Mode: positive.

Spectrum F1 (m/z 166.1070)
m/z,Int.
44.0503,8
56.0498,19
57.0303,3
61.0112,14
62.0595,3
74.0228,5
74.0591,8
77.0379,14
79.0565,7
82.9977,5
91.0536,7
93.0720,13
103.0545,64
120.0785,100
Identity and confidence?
Fragments with one fitting formula: 74.0591 C3H8NO+, 44.0503 C2H6N+. No confident formula. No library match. The spectrum may be mixed. Elutes at 276 s.

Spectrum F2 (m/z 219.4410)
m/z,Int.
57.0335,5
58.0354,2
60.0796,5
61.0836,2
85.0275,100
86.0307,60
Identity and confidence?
No confident formula. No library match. The spectrum may be mixed. Elutes at 271 s.

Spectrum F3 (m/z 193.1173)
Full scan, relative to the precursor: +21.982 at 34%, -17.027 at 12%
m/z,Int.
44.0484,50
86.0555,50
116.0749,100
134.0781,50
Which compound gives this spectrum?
Tentative composition C7H17N2O4+. The call may need more than this one scan. Much of the strong signal is not assigned to this ion. Elutes at 283 s.

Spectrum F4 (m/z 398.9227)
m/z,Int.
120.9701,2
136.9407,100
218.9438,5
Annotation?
Reads as inorganic or metal-containing ion. Estimated probability 0.80. Elutes at 298 s.

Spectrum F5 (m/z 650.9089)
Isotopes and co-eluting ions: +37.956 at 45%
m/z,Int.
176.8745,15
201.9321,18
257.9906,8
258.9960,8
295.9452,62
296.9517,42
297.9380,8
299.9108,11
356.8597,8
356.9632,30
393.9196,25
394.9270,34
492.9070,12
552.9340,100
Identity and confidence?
Reads as inorganic or metal-containing ion. Estimated probability 0.65. Elutes at 295 s.

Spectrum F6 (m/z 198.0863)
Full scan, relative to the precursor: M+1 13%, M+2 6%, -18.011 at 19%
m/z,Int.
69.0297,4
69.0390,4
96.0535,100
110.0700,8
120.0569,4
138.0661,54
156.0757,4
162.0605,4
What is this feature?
Tentative composition C8H12N3O3+. The call may need more than this one scan. Elutes at 283 s.

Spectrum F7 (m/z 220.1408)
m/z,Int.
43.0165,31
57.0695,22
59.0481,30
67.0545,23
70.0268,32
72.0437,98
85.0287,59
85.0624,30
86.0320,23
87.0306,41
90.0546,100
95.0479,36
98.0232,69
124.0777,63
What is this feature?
Fragments with one fitting formula: 72.0437 C3H6NO+, 67.0545 C5H7+, 59.0481 C3H7O+, 57.0695 C4H9+, 43.0165 C2H3O+. No confident formula. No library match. The spectrum may be mixed. Elutes at 273 s.

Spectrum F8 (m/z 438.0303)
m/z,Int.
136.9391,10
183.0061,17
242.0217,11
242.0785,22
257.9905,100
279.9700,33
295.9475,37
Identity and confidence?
No confident formula. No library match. The spectrum may be mixed. Elutes at 297 s.

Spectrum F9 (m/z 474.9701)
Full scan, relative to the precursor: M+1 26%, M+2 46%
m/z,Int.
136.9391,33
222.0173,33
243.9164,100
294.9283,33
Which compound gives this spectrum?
Reads as inorganic or metal-containing ion. Estimated probability 0.65. Elutes at 284 s.

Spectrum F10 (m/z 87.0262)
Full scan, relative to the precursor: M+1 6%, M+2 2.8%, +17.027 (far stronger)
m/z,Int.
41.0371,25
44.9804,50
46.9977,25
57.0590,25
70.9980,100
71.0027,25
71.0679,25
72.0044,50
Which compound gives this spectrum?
Tentative composition C4H7S+. May be an in-source fragment. Much of the strong signal is not assigned to this ion. Elutes at 276 s.

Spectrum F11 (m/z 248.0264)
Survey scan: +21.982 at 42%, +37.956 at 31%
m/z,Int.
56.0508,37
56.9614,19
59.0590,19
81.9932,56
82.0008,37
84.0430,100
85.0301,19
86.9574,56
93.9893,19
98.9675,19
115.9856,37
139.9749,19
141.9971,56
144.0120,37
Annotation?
Mass differences fit C5H8O4 to 115.9856. No confident formula. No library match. Elutes at 279 s.

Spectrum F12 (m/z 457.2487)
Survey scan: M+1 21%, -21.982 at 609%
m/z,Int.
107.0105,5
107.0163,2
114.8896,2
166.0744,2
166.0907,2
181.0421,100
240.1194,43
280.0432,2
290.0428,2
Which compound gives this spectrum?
The ion is C20H38N2NaO8+. Another ion of the same compound would help confirm this. Elutes at 270 s.

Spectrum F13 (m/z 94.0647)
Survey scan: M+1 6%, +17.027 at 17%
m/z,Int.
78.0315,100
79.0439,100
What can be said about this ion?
The ion is C6H8N+. A better scan would help confirm this. Much of the strong signal is not assigned to this ion. Elutes at 280 s.

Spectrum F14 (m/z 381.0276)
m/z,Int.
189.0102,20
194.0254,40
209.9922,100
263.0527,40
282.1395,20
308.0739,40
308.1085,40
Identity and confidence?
Candidate ion formulas, none certain: C11H8F3N4O8+, score 0.08. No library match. Elutes at 277 s.

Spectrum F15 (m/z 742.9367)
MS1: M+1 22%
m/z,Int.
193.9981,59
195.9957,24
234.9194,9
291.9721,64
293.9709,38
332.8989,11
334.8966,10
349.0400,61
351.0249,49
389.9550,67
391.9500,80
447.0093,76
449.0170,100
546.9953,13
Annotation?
Candidate ion formulas, none certain: C19H13N4O24P2+, score 0.15. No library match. Elutes at 293 s.

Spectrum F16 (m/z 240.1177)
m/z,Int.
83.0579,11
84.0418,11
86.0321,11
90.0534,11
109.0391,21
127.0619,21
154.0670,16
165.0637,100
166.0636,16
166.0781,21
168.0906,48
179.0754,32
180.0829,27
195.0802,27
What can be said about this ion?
Fragments with one fitting formula: 90.0534 C3H8NO2+. No confident formula. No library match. Elutes at 270 s.

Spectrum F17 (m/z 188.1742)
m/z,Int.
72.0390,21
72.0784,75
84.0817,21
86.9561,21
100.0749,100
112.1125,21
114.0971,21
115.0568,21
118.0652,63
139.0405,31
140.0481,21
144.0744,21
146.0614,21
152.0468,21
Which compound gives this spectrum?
Tentative composition C9H22N3O+. A better scan would help confirm this. Much of the strong signal is not assigned to this ion. The spectrum may be mixed. Elutes at 275 s.

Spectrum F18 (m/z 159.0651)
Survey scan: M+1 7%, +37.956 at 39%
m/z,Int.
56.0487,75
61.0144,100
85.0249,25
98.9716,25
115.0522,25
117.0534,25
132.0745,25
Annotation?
Fragments with one fitting formula: 117.0534 C5H9O3+, 56.0487 C3H6N+. No confident formula. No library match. Elutes at 272 s.

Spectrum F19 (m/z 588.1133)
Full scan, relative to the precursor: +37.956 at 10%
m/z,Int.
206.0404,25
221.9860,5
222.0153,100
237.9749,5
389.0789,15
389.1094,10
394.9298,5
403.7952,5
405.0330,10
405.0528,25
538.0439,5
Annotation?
Candidate ion formulas, none certain: C30H22NO12+, score 0.25; C25H27NNaO12S+, score 0.23. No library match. Elutes at 282 s.

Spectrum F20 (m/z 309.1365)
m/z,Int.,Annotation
81.0391,10,
85.0301,10,
122.0654,42,
137.0674,21,
139.0421,10,
140.0497,21,
140.0580,10,
152.0537,10,C8H10NS+
170.0621,100,
180.0734,10,
183.0024,10,
188.0804,31,C10H10N3O+
Annotation?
Likely Cc1ncc(C[n+]2c(CCO)sc(CCO)c2C)c(N)n1 (C14H21N4O2S, [M]+). Likely class: Diazines. A better scan would help confirm this. Estimated probability 0.70. Elutes at 276 s.
Ranked candidates for C14H21N4O2S [M]+: Cc1ncc(C[n+]2c(CCO)sc(CCO)c2C)c(N)n1: 0.70; not listed: 0.30

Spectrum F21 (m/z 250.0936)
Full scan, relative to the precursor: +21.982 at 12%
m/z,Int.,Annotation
72.0796,33,
91.0536,100,C7H7+
97.0255,100,
136.0591,33,
137.0756,33,
Best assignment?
Tentative composition C10H12N5O3+. May be an in-source fragment. Estimated probability 0.86. Elutes at 284 s.

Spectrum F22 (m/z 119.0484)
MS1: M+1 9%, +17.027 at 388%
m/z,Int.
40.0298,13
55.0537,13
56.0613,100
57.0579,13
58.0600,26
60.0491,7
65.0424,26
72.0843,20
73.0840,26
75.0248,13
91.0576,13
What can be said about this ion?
Tentative composition C8H7O+. May be an in-source fragment. Much of the strong signal is not assigned to this ion. Elutes at 295 s.

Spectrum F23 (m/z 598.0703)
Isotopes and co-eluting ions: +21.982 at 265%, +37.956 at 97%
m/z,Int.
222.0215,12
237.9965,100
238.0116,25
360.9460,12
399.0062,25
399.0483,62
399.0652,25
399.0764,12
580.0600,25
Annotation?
Mass differences fit H2O to 580.0600. Candidate ion formulas, none certain: C20H24NO18S+, score 0.18. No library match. Elutes at 284 s.

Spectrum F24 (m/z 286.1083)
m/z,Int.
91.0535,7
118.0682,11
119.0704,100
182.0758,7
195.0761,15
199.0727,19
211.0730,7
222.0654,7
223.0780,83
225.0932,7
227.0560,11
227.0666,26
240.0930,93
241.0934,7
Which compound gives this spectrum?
Tentative composition C16H16NO4+. A better scan would help confirm this. Much of the strong signal is not assigned to this ion. Elutes at 272 s.

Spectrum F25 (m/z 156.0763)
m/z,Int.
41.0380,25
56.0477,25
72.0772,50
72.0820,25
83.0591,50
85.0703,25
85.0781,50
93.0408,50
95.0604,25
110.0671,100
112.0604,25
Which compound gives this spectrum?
The ion is C6H10N3O2+. A better scan would help confirm this. The spectrum may be mixed. Elutes at 279 s.

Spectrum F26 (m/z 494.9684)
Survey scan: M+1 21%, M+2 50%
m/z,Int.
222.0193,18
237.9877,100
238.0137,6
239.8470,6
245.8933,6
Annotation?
Reads as inorganic or metal-containing ion. Estimated probability 0.65. Elutes at 283 s.

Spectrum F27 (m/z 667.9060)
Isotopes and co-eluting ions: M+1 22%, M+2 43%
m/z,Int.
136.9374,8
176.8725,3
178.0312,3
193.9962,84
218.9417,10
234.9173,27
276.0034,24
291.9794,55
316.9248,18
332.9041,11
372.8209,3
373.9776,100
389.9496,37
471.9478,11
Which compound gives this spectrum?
Reads as inorganic or metal-containing ion. Estimated probability 0.80. Elutes at 296 s.

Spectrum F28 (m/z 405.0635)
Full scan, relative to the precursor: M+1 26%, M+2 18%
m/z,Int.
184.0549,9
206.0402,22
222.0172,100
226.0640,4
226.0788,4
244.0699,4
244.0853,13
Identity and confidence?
No confident formula. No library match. Elutes at 280 s.

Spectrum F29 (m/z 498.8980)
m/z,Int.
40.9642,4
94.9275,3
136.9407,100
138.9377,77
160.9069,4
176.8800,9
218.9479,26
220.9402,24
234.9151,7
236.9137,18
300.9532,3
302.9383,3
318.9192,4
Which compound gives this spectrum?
Reads as inorganic or metal-containing ion. Estimated probability 0.80. Elutes at 297 s.

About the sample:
Sample origin: Homo sapiens
MS platform: ABI Sciex 6600 TripleTOF
Strain: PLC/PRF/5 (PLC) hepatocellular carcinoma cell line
Genotype: wild type
Material: Cultured cells
Run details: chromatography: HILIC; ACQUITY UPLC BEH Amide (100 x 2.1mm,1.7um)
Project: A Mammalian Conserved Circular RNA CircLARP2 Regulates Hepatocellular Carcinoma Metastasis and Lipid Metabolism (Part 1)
